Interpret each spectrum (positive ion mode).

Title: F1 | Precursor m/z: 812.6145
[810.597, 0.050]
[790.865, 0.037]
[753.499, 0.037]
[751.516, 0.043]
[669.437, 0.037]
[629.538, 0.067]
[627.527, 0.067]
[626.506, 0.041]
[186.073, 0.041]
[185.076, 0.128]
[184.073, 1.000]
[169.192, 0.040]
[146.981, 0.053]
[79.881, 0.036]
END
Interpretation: Ion C46H87NO8P+, likely [M+H]+ of C46H86NO8P; structure open. Likely class: Glycerophospholipids. tR 13.2 min.
Fragment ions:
  184.073: C5H15NO4P+
  626.506: C33H73NO7P+ loss of C13H14O

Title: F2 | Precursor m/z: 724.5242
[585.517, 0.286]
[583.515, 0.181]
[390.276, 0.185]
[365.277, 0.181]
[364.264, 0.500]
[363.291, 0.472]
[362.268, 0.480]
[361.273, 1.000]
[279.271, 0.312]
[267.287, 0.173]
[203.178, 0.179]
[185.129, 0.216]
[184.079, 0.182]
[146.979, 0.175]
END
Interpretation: Likely the lipid PE O-34:2 (C39H76NO7P, [M+Na]+). Another ion of the same compound would help confirm this. tR 13.7 min.
Fragment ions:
  203.178: C15H23+
  361.273: C23H37O3+
  362.268: C22H36NO3+
  363.291: C26H37N+•
  364.264: C25H34NO+
  583.515: C34H73NaO3P+ loss of C5H3NO4
  585.517: C37H70NaO3+ loss of C2H6NO4P

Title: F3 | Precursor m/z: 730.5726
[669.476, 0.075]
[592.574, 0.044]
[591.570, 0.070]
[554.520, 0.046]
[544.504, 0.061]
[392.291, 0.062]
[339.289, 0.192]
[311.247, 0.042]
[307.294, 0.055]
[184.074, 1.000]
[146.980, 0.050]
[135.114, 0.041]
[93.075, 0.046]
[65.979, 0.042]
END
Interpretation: Composition C41H81NO7P+; not identified further. tR 12.8 min.

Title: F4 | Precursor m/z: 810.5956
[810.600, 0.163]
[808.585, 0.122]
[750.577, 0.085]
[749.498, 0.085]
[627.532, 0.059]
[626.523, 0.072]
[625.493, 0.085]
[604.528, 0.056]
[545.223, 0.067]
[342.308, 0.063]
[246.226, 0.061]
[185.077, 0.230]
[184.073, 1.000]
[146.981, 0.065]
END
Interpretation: Likely the lipid PC 38:4 (C46H84NO8P, [M+H]+). tR 12.2 min.
Fragment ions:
  184.073: C5H15NO4P+
  604.528: C38H70NO4+
  625.493: C37H70O5P+ loss of C9H15NO3
  626.523: C37H73NO4P+ loss of C9H12O4
  627.532: C41H71O4+ loss of C5H14NO4P
  750.577: C44H81NO6P+ loss of C2H4O2
  810.600: precursor

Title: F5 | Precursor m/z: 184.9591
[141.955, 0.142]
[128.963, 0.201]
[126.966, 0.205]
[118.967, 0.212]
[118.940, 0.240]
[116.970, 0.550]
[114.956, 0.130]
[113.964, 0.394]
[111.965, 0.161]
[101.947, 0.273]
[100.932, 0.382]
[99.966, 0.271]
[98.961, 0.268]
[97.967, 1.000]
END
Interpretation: Likely inorganic or metal-containing ion. tR 17.0 min.

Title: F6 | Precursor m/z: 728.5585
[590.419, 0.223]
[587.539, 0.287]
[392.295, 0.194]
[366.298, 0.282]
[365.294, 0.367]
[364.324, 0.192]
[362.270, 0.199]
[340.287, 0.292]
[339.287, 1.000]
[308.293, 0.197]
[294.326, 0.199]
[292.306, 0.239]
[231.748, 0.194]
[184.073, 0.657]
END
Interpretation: Tentative composition C41H79NO7P+. Likely class: Glycerophospholipids. tR 13.9 min.
Fragment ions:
  184.073: C5H15NO4P+
  308.293: C20H38NO+
  339.287: C21H39O3+
  366.298: C22H40NO3+
  587.539: C39H71O3+ loss of C2H8NO4P

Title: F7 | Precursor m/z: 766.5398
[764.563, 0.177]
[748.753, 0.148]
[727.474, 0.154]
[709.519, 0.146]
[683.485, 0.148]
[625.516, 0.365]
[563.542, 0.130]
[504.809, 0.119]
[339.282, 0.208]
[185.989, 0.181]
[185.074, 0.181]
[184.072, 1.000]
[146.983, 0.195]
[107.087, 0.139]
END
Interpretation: Composition C43H77NO8P+; not identified further. Likely class: Glycerophospholipids. This scan alone may not settle the call. tR 13.4 min.
Fragment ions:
  146.983: C4H4O4P+
  184.072: C5H15NO4P+
  563.542: C40H69N+•
  625.516: C41H69O4+ loss of C2H8NO4P

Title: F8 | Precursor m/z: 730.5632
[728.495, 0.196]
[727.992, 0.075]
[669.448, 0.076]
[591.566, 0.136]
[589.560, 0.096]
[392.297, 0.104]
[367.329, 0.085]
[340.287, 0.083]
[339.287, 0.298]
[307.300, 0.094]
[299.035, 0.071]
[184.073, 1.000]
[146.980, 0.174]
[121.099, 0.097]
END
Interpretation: Unassigned. tR 13.1 min.

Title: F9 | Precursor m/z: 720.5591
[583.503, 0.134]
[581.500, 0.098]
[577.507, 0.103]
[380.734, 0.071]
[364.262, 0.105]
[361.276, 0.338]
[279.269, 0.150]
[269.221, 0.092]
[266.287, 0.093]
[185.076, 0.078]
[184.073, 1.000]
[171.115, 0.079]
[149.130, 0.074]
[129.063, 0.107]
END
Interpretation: Fragments with one fitting formula: 171.115 C13H15+. tR 13.5 min.

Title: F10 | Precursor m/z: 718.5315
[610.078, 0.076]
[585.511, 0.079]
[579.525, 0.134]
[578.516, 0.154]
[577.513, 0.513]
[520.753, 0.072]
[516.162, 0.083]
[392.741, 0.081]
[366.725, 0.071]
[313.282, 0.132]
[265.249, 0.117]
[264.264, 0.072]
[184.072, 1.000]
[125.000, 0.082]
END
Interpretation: Tentative composition C39H77NO8P+. This scan alone may not settle the call. tR 13.5 min.
Fragment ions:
  125.000: C2H6O4P+
  184.072: C5H15NO4P+
  577.513: C37H69O4+ loss of C2H8NO4P

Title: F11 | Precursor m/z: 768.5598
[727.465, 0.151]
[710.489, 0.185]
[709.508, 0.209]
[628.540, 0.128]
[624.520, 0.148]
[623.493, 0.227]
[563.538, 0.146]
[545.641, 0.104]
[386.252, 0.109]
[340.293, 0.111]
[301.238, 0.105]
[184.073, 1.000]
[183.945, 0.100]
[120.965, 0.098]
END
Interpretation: Unknown. tR 13.1 min.

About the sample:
Sample origin: Mus musculus
MS platform: maXis
Preparation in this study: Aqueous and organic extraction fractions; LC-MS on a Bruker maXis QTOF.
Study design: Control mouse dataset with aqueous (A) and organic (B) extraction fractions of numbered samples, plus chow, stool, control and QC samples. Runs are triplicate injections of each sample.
Extract: aqueous
Study: Mouse dataset
Accession: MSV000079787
